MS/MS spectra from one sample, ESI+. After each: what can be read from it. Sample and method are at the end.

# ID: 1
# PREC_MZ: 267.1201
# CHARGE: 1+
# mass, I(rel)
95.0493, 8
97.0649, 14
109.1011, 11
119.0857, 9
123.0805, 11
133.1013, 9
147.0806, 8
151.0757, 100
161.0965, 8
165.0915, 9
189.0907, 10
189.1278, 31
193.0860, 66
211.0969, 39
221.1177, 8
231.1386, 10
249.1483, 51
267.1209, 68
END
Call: Fragments with one fitting formula: 123.0805 C8H11O+, 109.1011 C8H13+, 97.0649 C6H9O+, 95.0493 C6H7O+. Eluted at 256 s.

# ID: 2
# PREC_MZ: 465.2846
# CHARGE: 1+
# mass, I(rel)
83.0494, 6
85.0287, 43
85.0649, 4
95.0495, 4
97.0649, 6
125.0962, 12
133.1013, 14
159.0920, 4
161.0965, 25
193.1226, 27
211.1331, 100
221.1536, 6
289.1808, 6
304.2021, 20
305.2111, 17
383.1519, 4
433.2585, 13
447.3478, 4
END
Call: Mass differences fit CH4O to 433.2585. Formula candidates: C26H41O7+ (85% of fragment height). If C26H41O7+: assigned ions: 433.2585 C25H37O6+, 305.2111 C19H29O3+, 289.1808 C18H25O3+, 221.1536 C14H21O2+, 211.1331 C12H19O3+, 193.1226 C12H17O2+, 161.0965 C11H13O+, 133.1013 C10H13+, 125.0962 C8H13O+, 97.0649 C6H9O+, 85.0287 C4H5O2+, 83.0494 C5H7O+. Eluted at 280 s.

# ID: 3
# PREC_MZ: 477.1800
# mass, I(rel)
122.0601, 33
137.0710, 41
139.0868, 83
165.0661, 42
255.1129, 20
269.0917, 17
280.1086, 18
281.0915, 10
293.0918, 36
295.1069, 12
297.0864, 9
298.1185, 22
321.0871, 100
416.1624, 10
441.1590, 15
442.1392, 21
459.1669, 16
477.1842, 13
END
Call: Mass differences fit 2 H2O to 441.1590. Fragments with one fitting formula: 139.0868 C7H11N2O+, 137.0710 C7H9N2O+, 122.0601 C7H8NO+. Formula candidates: C25H26ClN6O2+ (88% of fragment height); C18H35N2NaO7PS+ (91% of fragment height). Eluted at 280 s.

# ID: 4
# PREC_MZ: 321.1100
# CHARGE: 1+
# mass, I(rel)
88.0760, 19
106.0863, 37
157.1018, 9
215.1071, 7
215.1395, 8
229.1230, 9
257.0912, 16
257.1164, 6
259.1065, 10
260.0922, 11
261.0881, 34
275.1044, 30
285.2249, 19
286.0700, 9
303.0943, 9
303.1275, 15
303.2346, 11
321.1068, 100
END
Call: Reads as calcium adduct ion (CaC12H22N2O4Na+). Eluted at 249 s.

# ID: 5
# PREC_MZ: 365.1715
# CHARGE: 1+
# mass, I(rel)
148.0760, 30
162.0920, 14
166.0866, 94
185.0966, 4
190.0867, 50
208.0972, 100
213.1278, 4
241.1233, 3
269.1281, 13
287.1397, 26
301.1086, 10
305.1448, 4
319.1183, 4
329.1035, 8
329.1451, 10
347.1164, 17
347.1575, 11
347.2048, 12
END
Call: Ion formula probably C18H25N2O6+. Eluted at 241 s.
Assigned peaks: 148.0760: C9H10NO+ | 162.0920: C10H12NO+ | 166.0866: C9H12NO2+ | 190.0867: C11H12NO2+ | 208.0972: C11H14NO3+ | 269.1281: C16H17N2O2+ (loss of C2H8O4) | 287.1397: C16H19N2O3+ (loss of C2H6O3)

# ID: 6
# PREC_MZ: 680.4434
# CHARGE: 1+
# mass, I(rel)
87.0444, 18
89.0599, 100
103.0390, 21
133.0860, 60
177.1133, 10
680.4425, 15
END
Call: Likely formula C30H62O15 ([M+NH4]+, ion C30H66NO15+). Eluted at 285 s.
Possible structures for C30H62O15 [M+NH4]+ (probability): CCOCCOCCOCCOCCOCCOCCOCCOCCOCCOCCOCCOCCOCCOCCO, p=43% | OCCOCCOCCOCCOCCOCCOCCCCOCCOCCOCCOCCOCCOCCOCCO, p=17% | not listed, p=40%
Assigned peaks: 87.0444: C4H7O2+ | 89.0599: C4H9O2+ | 103.0390: C4H7O3+ | 133.0860: C6H13O3+ | 680.4425: C30H66NO15+ precursor

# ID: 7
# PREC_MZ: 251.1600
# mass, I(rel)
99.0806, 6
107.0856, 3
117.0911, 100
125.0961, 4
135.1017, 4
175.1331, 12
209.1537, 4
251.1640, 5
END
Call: Ion formula probably C10H23N2O5+. Another ion of the same compound would help confirm this. Eluted at 273 s.
Assigned peaks: 99.0806: C6H11O+ | 117.0911: C6H13O2+ | 135.1017: C6H15O3+ | 175.1331: C9H19O3+ (loss of CH4N2O2)

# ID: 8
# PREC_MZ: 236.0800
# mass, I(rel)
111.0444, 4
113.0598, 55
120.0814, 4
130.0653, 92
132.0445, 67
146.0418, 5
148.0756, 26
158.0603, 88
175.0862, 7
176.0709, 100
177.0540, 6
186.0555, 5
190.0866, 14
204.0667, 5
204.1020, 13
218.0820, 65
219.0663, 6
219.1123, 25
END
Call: Fragments with one fitting formula: 130.0653 C9H8N+, 113.0598 C6H9O2+. Commonly read as 130.0653 (indole methylene), though other structures fit. Eluted at 278 s.

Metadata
Species: Pseudo-nitzschia hasleana
Mass spectrometer: Q-Exactive
Sample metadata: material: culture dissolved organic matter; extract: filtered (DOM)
Project: Pseudonitzschia Metabolomes
